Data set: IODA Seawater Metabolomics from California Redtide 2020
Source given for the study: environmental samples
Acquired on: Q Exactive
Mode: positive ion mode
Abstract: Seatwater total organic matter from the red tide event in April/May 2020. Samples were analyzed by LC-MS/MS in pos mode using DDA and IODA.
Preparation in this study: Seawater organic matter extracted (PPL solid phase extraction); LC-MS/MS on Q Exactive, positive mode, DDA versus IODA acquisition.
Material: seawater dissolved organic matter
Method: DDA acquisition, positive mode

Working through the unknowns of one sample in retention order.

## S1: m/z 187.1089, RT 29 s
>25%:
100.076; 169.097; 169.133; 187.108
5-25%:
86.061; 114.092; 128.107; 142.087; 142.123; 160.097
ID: Ion C8H15N2O3+, likely [M+H]+ of C8H14N2O3; structure open.
Peak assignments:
187.108 = C8H15N2O3+ precursor
169.097 = C8H13N2O2+ loss of H2O
160.097 = C7H14NO3+ loss of HCN
142.087 = C7H12NO2+ loss of CH3NO
128.107 = C7H14NO+ loss of CHNO2
114.092 = C6H12NO+ loss of C2H3NO2
100.076 = C5H10NO+ loss of C3H5NO2
86.061 = C4H8NO+

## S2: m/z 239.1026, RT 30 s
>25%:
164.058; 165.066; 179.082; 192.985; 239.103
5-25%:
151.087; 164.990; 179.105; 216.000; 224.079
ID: Ion formula probably C11H15N2O4+.
Peak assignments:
239.103 = C11H15N2O4+ precursor
224.079 = C10H12N2O4+•
179.082 = C9H11N2O2+ loss of C2H4O2
165.066 = C8H9N2O2+ loss of C3H6O2
164.058 = C8H8N2O2+•
151.087 = C8H11N2O+ loss of C3H4O3

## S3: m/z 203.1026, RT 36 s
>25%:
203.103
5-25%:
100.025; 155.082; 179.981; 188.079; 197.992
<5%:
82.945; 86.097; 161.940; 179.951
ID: Ion formula C8H15N2O4+; adduct and structure open. This scan alone may not settle the call.
